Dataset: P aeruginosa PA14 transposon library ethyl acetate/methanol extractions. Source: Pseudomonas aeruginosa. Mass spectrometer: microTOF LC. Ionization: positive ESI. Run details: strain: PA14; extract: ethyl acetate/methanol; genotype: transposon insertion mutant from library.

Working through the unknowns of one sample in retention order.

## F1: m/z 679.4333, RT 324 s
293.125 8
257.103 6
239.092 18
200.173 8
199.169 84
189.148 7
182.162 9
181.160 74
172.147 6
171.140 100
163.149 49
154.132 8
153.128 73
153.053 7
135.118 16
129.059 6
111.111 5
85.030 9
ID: [M+H]+ of C34H62O13; a weak lead is CCCCCCCCCC(CC(=O)OC(CCCCCCC)CC(=O)O)OC1OC(C)C(O)C(O)C1OC1OC(C)C(O)C(O)C1O or something close to it. Likely class: Fatty Acyls. Confidence 0.52.
Peaks: 293.125 C12H21O8+; 257.103 C12H17O6+; 239.092 C12H15O5+; 199.169 C12H23O2+; 189.148 C10H21O3+; 181.160 C12H21O+; 171.140 C10H19O2+; 163.149 C12H19+; 153.128 C10H17O+; 135.118 C10H15+; 85.030 C4H5O2+
Possible structures for C34H62O13 [M+H]+ (probability): CCCCCCCCCC(CC(=O)OC(CCCCCCC)CC(=O)O)OC1OC(C)C(O)C(O)C1OC1OC(C)C(O)C(O)C1O (0.18); CCCCCCCCCC(CC(=O)O)OC(=O)CC(CCCCCCC)OC1OC(C)C(O)C(O)C1OC1OC(C)C(O)C(O)C1O (0.14); other (0.68)

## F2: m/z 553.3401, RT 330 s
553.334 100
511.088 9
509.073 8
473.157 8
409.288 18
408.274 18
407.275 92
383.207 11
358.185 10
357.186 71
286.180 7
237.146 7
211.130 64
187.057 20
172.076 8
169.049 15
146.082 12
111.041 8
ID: Ion C28H50NaO9+, likely [M+Na]+ of C28H50O9; structure open. Likely class: Fatty Acyls. Confidence 0.90.
Peaks: 553.334 C28H50NaO9+ precursor; 409.288 C22H42NaO5+; 407.275 C22H40NaO5+; 357.186 C16H30NaO7+; 187.057 C6H12NaO5+; 111.041 C4H8NaO2+
Possible structures for C28H50O9 [M+Na]+ (probability): CCCCCCC=CCC(CC(=O)OC(CCCCCCC)CC(=O)O)OC1OC(C)C(O)C(O)C1O (0.12); CCCCCCCC=CC(CC(=O)O)OC(=O)CC(CCCCCCC)OC1OC(C)C(O)C(O)C1O (in silico) (0.11); other (0.77)

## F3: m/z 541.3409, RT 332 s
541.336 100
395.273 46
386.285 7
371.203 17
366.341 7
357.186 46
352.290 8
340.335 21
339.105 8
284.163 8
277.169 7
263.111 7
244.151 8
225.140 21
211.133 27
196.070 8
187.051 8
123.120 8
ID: Ion C27H50NaO9+, likely [M+Na]+ of C27H50O9; structure open. This scan alone may not settle the call. Confidence 0.81.
Peaks: 541.336 C27H50NaO9+ precursor; 395.273 C21H40NaO5+; 357.186 C16H30NaO7+; 211.133 C12H19O3+
Possible structures for C27H50O9 [M+Na]+ (probability): CCCCCCCCC(CC(=O)OC(CCCCCCC)CC(=O)O)OC1OC(C)C(O)C(O)C1O (0.05); CCCCCCCCC(CC(=O)O)OC(=O)CC(CCCCCCC)OC1OC(C)C(O)C(O)C1O (in silico) (0.05); other (0.90)

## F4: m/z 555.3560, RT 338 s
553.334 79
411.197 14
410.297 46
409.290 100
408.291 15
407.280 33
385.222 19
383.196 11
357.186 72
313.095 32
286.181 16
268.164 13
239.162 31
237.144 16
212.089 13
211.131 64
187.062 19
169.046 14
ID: Ion C28H52NaO9+, likely [M+Na]+ of C28H52O9; structure open. This scan alone may not settle the call. Confidence 0.82.
Peaks: 411.197 C19H32NaO8+; 409.290 C22H42NaO5+; 407.280 C22H40NaO5+; 357.186 C16H30NaO7+; 237.144 C12H22NaO3+; 187.062 C8H11O5+; 169.046 C6H10NaO4+
Possible structures for C28H52O9 [M+Na]+ (probability): CCCCCCCCCC(CC(=O)O)OC(=O)CC(CCCCCCC)OC1OC(C)C(O)C(O)C1O (0.34); CCCCCCCCCC(CC(=O)OC(CCCCCCC)CC(=O)O)OC1OC(C)C(O)C(O)C1O (0.11); other (0.55)

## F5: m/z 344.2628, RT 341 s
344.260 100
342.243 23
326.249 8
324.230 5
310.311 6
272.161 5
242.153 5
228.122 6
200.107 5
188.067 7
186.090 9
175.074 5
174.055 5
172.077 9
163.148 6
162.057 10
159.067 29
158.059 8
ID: Tentative composition C22H34NO2+. This scan alone may not settle the call. Confidence 0.65.
Peaks: 344.260 C22H34NO2+ precursor; 326.249 C22H32NO+; 272.161 C17H22NO2+; 242.153 C16H20NO+; 200.107 C13H14NO+; 186.090 C12H12NO+; 175.074 C11H11O2+; 174.055 C10H8NO2+; 172.077 C11H10NO+; 163.148 C12H19+; 162.057 C9H8NO2+; 158.059 C10H8NO+
Possible structures for C22H33NO2 [M+H]+ (probability): 2-(13-hydroxytridecyl)quinolin-8-ol, OCCCCCCCCCCCCCc1ccc2cccc(O)c2n1 (0.06); 2-dodecyl-1-hydroxy-3-methylquinolin-4-one, CCCCCCCCCCCCc1c(C)c(=O)c2ccccc2n1O (0.05); 5-butyl-6-(octylamino)naphthalene-2,3-diol, CCCCCCCCNc1ccc2cc(O)c(O)cc2c1CCCC (0.03); other (0.86)

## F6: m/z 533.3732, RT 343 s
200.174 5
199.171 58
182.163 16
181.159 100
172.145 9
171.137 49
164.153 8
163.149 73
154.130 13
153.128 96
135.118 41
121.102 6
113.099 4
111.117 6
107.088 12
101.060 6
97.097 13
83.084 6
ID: [M+H]+ of C28H52O9; a weak lead is CCCCCCCCCC(CC(=O)OC(CCCCCCC)CC(=O)O)OC1OC(C)C(O)C(O)C1O or something close to it. Likely class: Fatty Acyls. Confidence 0.52.
Peaks: 199.171 C12H23O2+; 181.159 C12H21O+; 171.137 C10H19O2+; 163.149 C12H19+; 153.128 C10H17O+; 135.118 C10H15+; 121.102 C9H13+; 111.117 C8H15+; 101.060 C5H9O2+; 83.084 C6H11+
Possible structures for C28H52O9 [M+H]+ (probability): CCCCCCCCCC(CC(=O)OC(CCCCCCC)CC(=O)O)OC1OC(C)C(O)C(O)C1O (0.26); CCCCCCCCCC(CC(=O)O)OC(=O)CC(CCCCCCC)OC1OC(C)C(O)C(O)C1O (0.18); other (0.56)

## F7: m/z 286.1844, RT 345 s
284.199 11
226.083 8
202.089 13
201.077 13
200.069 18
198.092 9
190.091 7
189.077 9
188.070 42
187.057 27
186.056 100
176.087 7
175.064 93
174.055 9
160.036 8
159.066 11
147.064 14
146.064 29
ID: Likely calcium adduct ion: CaC17H28N+. Confidence 0.81.

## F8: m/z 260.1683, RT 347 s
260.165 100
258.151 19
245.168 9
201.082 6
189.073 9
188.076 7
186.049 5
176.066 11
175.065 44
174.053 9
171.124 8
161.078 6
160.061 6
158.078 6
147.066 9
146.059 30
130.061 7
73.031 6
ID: Likely calcium adduct ion: CaC15H26N+. This scan alone may not settle the call. Confidence 0.69.
